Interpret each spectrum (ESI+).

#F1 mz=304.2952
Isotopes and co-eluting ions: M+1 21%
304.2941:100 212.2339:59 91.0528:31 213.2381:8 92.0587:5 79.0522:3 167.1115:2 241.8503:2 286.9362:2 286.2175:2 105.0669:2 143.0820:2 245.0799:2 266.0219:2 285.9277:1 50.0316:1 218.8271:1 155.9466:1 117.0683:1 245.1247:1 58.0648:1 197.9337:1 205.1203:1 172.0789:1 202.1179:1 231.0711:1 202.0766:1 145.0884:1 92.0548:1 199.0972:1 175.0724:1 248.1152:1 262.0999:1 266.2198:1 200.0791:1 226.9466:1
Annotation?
Tentative formulas, best first: C16H38N3O2+ 0.29. tR 528 s. Energy setting: 15.

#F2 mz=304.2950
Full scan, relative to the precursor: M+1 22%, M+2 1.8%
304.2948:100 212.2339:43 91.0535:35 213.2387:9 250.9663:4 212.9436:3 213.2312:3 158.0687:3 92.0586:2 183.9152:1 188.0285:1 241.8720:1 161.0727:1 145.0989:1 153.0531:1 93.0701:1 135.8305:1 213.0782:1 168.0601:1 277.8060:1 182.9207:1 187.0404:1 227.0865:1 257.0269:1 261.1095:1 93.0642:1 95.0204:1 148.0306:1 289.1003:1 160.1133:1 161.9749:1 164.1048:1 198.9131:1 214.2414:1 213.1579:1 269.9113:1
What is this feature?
Tentative formulas, best first: C16H38N3O2+ 0.23. tR 569 s. Energy setting: 15.

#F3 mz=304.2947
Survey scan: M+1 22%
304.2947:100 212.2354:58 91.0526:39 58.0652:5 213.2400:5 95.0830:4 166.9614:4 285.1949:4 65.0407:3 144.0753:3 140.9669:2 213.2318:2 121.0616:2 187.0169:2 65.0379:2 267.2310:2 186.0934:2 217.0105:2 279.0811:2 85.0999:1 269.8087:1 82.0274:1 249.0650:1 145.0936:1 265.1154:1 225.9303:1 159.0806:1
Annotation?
Tentative formulas, best first: C16H38N3O2+ 0.24. tR 559 s. Energy setting: 15.

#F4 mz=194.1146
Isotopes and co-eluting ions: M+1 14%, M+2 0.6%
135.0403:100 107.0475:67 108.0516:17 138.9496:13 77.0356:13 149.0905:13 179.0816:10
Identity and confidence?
The ion is C11H16NO2+. A better scan would help confirm this. Some main peaks are unassigned, so the spectrum may be mixed. tR 527 s. Energy setting: 15.

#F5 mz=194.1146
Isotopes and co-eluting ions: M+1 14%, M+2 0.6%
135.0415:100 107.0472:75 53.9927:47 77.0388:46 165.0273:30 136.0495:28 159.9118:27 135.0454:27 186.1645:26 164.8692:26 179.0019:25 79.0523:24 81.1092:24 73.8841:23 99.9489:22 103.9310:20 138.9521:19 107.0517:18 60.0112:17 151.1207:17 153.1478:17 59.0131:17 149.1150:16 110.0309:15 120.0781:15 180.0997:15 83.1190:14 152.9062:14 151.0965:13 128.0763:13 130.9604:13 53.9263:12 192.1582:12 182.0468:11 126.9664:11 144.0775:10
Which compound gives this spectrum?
The ion is C11H16NO2+. A better scan would help confirm this. Some main peaks are unassigned, so the spectrum may be mixed. tR 526 s. Energy setting: 15.

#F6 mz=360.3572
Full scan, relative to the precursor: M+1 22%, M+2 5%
360.3567:100[precursor] 268.2965:32[C18H38N+ loss of C7H8] 91.0537:22[C7H7+] 269.2995:6 199.0580:4 237.1803:3 258.1064:2 79.0533:2[C6H7+] 65.0383:2[C5H5+] 225.0820:2 171.1135:2 110.0554:2 135.0799:2 189.0168:2 313.0822:2 195.1170:2 337.3364:2 198.1071:1 109.1015:1[C8H13+] 241.0726:1 303.2686:1 346.1319:1 150.0859:1 180.0998:1 102.0685:1 291.1377:1 353.9831:1 134.0963:1 133.0594:1 200.0695:1 199.0690:1 286.0631:1 107.0849:1 268.9705:1 247.1015:1 271.1701:1
Identity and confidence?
[M]+ of C25H46N; a weak lead is Cetalkonium, CCCCCCCCCCCCCCCC[N+](C)(C)Cc1ccccc1 or something close to it. A better scan would help confirm this. Estimated probability 0.58. tR 528 s. Energy setting: 15.
Chance of each structure for C25H46N [M]+: 58% Cetalkonium, CCCCCCCCCCCCCCCC[N+](C)(C)Cc1ccccc1 | 42% none of these

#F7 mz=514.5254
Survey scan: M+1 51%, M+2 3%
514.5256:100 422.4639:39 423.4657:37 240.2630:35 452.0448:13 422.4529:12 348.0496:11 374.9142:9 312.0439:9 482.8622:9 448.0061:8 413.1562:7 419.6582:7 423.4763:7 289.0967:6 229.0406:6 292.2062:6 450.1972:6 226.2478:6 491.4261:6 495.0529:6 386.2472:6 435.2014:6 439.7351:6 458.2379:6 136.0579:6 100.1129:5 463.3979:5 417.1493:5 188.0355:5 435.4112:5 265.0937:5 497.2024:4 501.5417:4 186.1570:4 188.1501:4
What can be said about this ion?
Losses from the precursor: C3H9NO2 to 423.4657. tR 534 s. Energy setting: 15.

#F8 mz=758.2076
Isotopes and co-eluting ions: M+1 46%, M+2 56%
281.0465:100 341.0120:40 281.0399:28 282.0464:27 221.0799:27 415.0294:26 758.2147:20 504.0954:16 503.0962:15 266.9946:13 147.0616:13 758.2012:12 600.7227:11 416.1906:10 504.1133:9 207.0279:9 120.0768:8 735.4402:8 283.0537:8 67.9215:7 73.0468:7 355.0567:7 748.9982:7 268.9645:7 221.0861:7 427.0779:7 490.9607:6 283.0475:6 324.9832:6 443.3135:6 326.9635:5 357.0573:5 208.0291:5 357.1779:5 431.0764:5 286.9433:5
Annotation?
Tentative formulas, best first: C39H36NO15+ 0.17; C32H40NO20+ 0.10. tR 551 s. Energy setting: 15.

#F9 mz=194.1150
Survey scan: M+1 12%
107.0473:100[C7H7O+ loss of C4H9NO] 135.0802:56[C9H11O+ loss of C2H5NO] 108.0426:38[C6H6NO+ loss of C5H10O] 77.0383:35[C6H5+] 144.8647:27 107.0520:25 92.9572:24 138.9516:21 151.0989:20 178.0846:19[C10H12NO2+ loss of CH4] 194.1189:19[precursor] 135.0421:17[C8H7O2+ loss of C3H9N] 138.1086:16
Best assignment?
The ion is C11H16NO2+. A better scan would help confirm this. Estimated probability 0.97. tR 542 s. Energy setting: 15.

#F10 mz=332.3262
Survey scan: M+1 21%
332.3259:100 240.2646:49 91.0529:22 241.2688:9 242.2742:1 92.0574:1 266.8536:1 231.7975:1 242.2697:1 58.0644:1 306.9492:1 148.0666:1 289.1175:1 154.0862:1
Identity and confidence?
The ion is C23H42N+. A better scan would help confirm this. tR 527 s. Energy setting: 15.

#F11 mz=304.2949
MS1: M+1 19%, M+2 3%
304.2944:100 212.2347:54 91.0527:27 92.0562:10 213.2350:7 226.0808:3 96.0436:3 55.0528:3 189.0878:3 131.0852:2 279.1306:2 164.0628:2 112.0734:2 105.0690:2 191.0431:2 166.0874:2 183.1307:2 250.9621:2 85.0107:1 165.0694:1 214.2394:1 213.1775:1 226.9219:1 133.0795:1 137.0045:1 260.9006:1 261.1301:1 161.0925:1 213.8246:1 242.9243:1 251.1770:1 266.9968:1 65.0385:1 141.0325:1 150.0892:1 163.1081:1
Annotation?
Tentative formulas, best first: C16H38N3O2+ 0.27. tR 549 s. Energy setting: 15.

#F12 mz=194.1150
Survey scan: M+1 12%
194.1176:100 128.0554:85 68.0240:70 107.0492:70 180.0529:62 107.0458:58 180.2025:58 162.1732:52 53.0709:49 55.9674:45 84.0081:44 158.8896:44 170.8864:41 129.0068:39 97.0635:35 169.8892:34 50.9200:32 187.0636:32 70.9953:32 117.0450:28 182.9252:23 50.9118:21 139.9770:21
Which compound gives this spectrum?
The ion is C11H16NO2+. A better scan would help confirm this. Some main peaks are unassigned, so the spectrum may be mixed. tR 541 s. Energy setting: 15.

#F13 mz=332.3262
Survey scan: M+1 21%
332.3257:100 240.2651:58[C16H34N+ loss of C7H8] 91.0531:27[C7H7+] 241.2689:12 92.0560:2 242.2723:1 93.0604:1
Which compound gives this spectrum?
Likely Benzyl-dimethyl-tetradecylammonium, CCCCCCCCCCCCCC[N+](C)(C)Cc1ccccc1 or a close isomer (C23H42N, [M]+). A better scan would help confirm this. Estimated probability 0.89. tR 528 s. Energy setting: 15.
Chance of each structure for C23H42N [M]+: 89% Benzyl-dimethyl-tetradecylammonium, CCCCCCCCCCCCCC[N+](C)(C)Cc1ccccc1 | 11% none of these

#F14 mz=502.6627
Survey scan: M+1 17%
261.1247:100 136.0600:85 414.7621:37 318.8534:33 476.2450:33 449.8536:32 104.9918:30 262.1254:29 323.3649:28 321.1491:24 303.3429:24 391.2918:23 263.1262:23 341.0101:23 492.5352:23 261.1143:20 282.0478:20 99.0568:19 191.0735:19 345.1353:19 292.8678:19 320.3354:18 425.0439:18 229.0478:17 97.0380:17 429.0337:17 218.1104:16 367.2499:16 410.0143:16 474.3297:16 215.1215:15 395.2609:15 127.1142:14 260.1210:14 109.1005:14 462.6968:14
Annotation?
Likely multiply charged ion. This ion alone may not settle the call. Estimated probability 0.90. tR 563 s. Energy setting: 15.

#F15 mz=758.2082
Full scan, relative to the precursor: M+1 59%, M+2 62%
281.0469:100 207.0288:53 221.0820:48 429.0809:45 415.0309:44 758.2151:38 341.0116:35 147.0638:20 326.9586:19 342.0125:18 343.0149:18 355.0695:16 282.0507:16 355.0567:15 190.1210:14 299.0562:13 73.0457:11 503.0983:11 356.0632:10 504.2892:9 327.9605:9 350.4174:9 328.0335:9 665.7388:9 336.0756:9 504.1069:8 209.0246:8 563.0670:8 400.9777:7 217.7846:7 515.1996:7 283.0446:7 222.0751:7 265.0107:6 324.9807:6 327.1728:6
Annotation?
Tentative formulas, best first: C32H40NO20+ 0.16. tR 526 s. Energy setting: 15.

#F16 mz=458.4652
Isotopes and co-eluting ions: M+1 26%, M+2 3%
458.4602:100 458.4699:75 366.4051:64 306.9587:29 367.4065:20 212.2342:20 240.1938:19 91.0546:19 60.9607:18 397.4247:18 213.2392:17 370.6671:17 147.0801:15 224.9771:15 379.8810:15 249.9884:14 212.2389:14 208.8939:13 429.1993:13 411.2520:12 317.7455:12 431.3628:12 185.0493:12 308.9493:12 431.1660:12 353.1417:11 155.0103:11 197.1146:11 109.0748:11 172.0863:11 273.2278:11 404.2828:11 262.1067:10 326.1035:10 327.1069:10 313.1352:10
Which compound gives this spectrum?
Ion formula probably C32H60N+. A better scan would help confirm this. Some main peaks are unassigned, so the spectrum may be mixed. tR 536 s. Energy setting: 15.

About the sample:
Instrument: Waters SYNAPT G2-S
